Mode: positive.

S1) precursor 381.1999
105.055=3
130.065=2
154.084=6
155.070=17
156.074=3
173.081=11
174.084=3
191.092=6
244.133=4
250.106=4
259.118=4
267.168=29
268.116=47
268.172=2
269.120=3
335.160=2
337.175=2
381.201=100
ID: Ion C17H30N2NaO6+, likely [M+Na]+ of C17H30N2O6; structure open. Class: Carboxylic acids and derivatives. tR 4.0 min.
Peak assignments: 381.201 = precursor | 268.116 = C11H19NNaO5+ | 267.168 = C12H24N2NaO3+ | 259.118 = C12H19O6+ | 250.106 = C11H17NNaO4+ | 244.133 = C15H18NO2+ | 191.092 = C8H15O5+ | 173.081 = C8H13O4+ | 155.070 = C8H11O3+ | 154.084 = C6H13NNaO2+ | 130.065 = C9H8N+ | 105.055 = C4H9O3+

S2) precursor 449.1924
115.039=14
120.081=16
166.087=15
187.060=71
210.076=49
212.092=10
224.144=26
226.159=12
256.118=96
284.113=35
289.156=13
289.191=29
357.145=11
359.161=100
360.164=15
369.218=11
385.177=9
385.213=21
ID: Ion C22H29N2O8+, likely [M+H]+ of C22H28N2O8; structure open. This scan alone may not settle the call. tR 4.2 min.
Peak assignments: 385.177 = C21H25N2O5+ | 359.161 = C19H23N2O5+ | 357.145 = C19H21N2O5+ | 289.191 = C17H25N2O2+ | 289.156 = C16H21N2O3+ | 284.113 = C13H18NO6+ | 256.118 = C12H18NO5+ | 226.159 = C16H20N+ | 224.144 = C16H18N+ | 212.092 = C10H14NO4+ | 210.076 = C10H12NO4+ | 187.060 = C8H11O5+ | 166.087 = C9H12NO2+ | 115.039 = C5H7O3+

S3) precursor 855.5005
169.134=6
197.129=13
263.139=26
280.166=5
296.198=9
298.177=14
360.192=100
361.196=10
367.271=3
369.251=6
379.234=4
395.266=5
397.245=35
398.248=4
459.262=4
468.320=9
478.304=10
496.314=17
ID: Tentatively CC(C)C(NC(=O)C(NC(=O)C1CCCN1C(=O)C(N)C(C)O)C(C)C)C(=O)NC(C(=O)N1CCCC1C(=O)N1CCCC1C(=O)NC(Cc1ccccc1)C(=O)O)C(C)C or a related isomer (C43H66N8O10, [M+H]+). Class: Polypeptides. tR 3.9 min.
Peak assignments: 496.314 = C24H42N5O6+ | 478.304 = C24H40N5O5+ | 468.320 = C23H42N5O5+ | 296.198 = C15H26N3O3+ | 280.166 = C14H22N3O3+ | 263.139 = C14H19N2O3+ | 197.129 = C10H17N2O2+ | 169.134 = C9H17N2O+
Ranked candidates for C43H66N8O10 [M+H]+: CC(C)C(NC(=O)C(NC(=O)C1CCCN1C(=O)C(N)C(C)O)C(C)C)C(=O)NC(C(=O)N1CCCC1C(=O)N1CCCC1C(=O)NC(Cc1ccccc1)C(=O)O)C(C)C, p=62% | not listed, p=38%

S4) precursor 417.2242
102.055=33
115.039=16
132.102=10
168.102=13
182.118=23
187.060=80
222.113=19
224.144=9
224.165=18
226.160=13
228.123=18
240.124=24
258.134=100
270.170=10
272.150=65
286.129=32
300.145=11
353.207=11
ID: Ion C19H33N2O8+, likely [M+H]+ of C19H32N2O8; structure open. tR 4.1 min.
Peak assignments: 353.207 = C18H29N2O5+ | 300.145 = C14H22NO6+ | 286.129 = C13H20NO6+ | 272.150 = C13H22NO5+ | 270.170 = C14H24NO4+ | 258.134 = C12H20NO5+ | 240.124 = C12H18NO4+ | 228.123 = C11H18NO4+ | 226.160 = C16H20N+ | 224.165 = C13H22NO2+ | 224.144 = C16H18N+ | 222.113 = C12H16NO3+ | 187.060 = C8H11O5+ | 182.118 = C10H16NO2+ | 168.102 = C9H14NO2+ | 132.102 = C6H14NO2+ | 115.039 = C5H7O3+ | 102.055 = C4H8NO2+

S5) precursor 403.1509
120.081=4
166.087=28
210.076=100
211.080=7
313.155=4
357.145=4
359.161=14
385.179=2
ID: Ion C20H23N2O7+, likely [M+H]+ of C20H22N2O7; structure open. Class: Carboxylic acids and derivatives. tR 4.1 min.
Peak assignments: 359.161 = C19H23N2O5+ | 357.145 = C19H21N2O5+ | 210.076 = C10H12NO4+ | 166.087 = C9H12NO2+

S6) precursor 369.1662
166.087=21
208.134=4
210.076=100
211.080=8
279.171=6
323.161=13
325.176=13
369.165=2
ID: Ion C17H25N2O7+, likely [M+H]+ of C17H24N2O7; structure open. Class: Carboxylic acids and derivatives. tR 3.9 min.
Peak assignments: 369.165 = precursor | 325.176 = C16H25N2O5+ | 323.161 = C16H23N2O5+ | 279.171 = C15H23N2O3+ | 210.076 = C10H12NO4+ | 166.087 = C9H12NO2+

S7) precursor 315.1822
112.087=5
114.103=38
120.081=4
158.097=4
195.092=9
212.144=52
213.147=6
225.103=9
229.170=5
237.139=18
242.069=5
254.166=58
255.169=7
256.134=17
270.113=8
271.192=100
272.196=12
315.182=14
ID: Losses from the precursor: CO2 to 271.192. Small ions: 114.103 C5H12N3+, 112.087 C5H10N3+. Formula candidates: C17H23N4O2+, score 0.29. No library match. tR 4.0 min.

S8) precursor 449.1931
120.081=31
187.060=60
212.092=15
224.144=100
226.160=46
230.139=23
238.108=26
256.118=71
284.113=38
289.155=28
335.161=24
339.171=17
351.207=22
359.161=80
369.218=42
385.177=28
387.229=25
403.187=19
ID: Ion C22H29N2O8+, likely [M+H]+ of C22H28N2O8; structure open. This scan alone may not settle the call. tR 4.1 min.
Peak assignments: 403.187 = C21H27N2O6+ | 385.177 = C21H25N2O5+ | 359.161 = C19H23N2O5+ | 339.171 = C20H23N2O3+ | 335.161 = C17H23N2O5+ | 289.155 = C16H21N2O3+ | 284.113 = C13H18NO6+ | 256.118 = C12H18NO5+ | 238.108 = C12H16NO4+ | 230.139 = C11H20NO4+ | 226.160 = C16H20N+ | 224.144 = C16H18N+ | 212.092 = C10H14NO4+ | 187.060 = C8H11O5+

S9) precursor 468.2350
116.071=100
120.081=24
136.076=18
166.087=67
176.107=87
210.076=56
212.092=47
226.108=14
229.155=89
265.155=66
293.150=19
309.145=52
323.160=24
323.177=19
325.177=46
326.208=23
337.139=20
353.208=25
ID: Best ion formula, uncertain: C22H34N3O8+. tR 3.9 min.
Peak assignments: 353.208 = C18H29N2O5+ | 337.139 = C16H21N2O6+ | 326.208 = C16H28N3O4+ | 325.177 = C16H25N2O5+ | 323.177 = C20H23N2O2+ | 323.160 = C16H23N2O5+ | 309.145 = C15H21N2O5+ | 293.150 = C15H21N2O4+ | 265.155 = C14H21N2O3+ | 229.155 = C11H21N2O3+ | 226.108 = C11H16NO4+ | 212.092 = C10H14NO4+ | 210.076 = C10H12NO4+ | 176.107 = C11H14NO+ | 166.087 = C9H12NO2+ | 136.076 = C8H10NO+ | 116.071 = C5H10NO2+

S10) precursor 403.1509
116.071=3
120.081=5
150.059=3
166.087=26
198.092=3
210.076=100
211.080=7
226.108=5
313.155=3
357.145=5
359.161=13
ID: Ion C20H23N2O7+, likely [M+H]+ of C20H22N2O7; structure open. Class: Carboxylic acids and derivatives. tR 4.3 min.
Peak assignments: 359.161 = C19H23N2O5+ | 357.145 = C19H21N2O5+ | 226.108 = C11H16NO4+ | 210.076 = C10H12NO4+ | 166.087 = C9H12NO2+

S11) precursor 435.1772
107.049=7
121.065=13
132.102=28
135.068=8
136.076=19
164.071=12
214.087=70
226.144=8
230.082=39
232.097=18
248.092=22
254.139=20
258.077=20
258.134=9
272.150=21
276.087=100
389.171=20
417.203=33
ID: Ion C21H27N2O8+, likely [M+H]+ of C21H26N2O8; structure open. Class: Carboxylic acids and derivatives. tR 4.0 min.
Peak assignments: 389.171 = C20H25N2O6+ | 276.087 = C14H14NO5+ | 272.150 = C13H22NO5+ | 258.134 = C12H20NO5+ | 258.077 = C14H12NO4+ | 254.139 = C13H20NO4+ | 248.092 = C13H14NO4+ | 232.097 = C13H14NO3+ | 230.082 = C13H12NO3+ | 226.144 = C12H20NO3+ | 214.087 = C13H12NO2+ | 164.071 = C9H10NO2+ | 136.076 = C8H10NO+ | 132.102 = C6H14NO2+ | 121.065 = C8H9O+ | 107.049 = C7H7O+

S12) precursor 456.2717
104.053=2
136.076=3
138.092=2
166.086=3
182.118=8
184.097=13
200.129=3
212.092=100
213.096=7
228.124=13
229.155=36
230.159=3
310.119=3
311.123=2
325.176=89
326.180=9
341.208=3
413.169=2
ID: Ion C22H38N3O7+, likely [M+H]+ of C22H37N3O7; structure open. Class: Carboxylic acids and derivatives. tR 4.1 min.
Peak assignments: 325.176 = C16H25N2O5+ | 229.155 = C11H21N2O3+ | 228.124 = C11H18NO4+ | 212.092 = C10H14NO4+ | 184.097 = C9H14NO3+ | 182.118 = C10H16NO2+

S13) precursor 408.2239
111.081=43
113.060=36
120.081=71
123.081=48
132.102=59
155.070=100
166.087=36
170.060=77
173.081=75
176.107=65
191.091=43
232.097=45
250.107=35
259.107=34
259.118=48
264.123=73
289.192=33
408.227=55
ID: Best ion formula, uncertain: C18H34NO9+. This scan alone may not settle the call. tR 4.1 min.
Peak assignments: 408.227 = precursor | 259.118 = C12H19O6+ | 191.091 = C8H15O5+ | 176.107 = C11H14NO+ | 173.081 = C8H13O4+ | 170.060 = C11H8NO+ | 166.087 = C9H12NO2+ | 155.070 = C8H11O3+ | 123.081 = C8H11O+ | 113.060 = C6H9O2+ | 111.081 = C7H11O+

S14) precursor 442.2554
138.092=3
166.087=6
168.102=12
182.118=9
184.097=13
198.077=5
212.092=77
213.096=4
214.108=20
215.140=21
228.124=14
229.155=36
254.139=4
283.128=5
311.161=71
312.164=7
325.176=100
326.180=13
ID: Ion C21H36N3O7+, likely [M+H]+ of C21H35N3O7; structure open. tR 4.0 min.
Peak assignments: 325.176 = C16H25N2O5+ | 311.161 = C15H23N2O5+ | 283.128 = C13H19N2O5+ | 229.155 = C11H21N2O3+ | 228.124 = C11H18NO4+ | 215.140 = C10H19N2O3+ | 214.108 = C10H16NO4+ | 212.092 = C10H14NO4+ | 198.077 = C9H12NO4+ | 184.097 = C9H14NO3+ | 182.118 = C10H16NO2+ | 168.102 = C9H14NO2+ | 166.087 = C9H12NO2+

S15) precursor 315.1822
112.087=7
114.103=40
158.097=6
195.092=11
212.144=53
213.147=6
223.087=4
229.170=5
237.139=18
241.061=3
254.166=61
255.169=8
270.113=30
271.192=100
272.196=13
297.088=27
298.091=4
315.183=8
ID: Losses from the precursor: CO2 to 271.192. Small ions: 158.097 C11H12N+, 114.103 C5H12N3+, 112.087 C5H10N3+. Formula candidates: C17H23N4O2+, score 0.21. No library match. tR 4.1 min.

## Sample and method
Organism: Bacillus sp. YR335
Acquired on: Q Exactive
Preparation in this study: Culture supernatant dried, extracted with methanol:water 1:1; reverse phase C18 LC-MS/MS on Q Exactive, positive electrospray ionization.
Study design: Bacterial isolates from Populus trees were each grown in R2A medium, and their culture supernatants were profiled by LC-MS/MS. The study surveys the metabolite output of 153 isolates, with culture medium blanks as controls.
Material: culture supernatant
Extract: methanol-water (1:1)
Method: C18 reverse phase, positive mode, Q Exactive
Medium: R2A
Strain: Bacillus sp. YR335
Project: Populus trees 153 microbial isolates
Keywords: Populus tree, Plant-microbiome
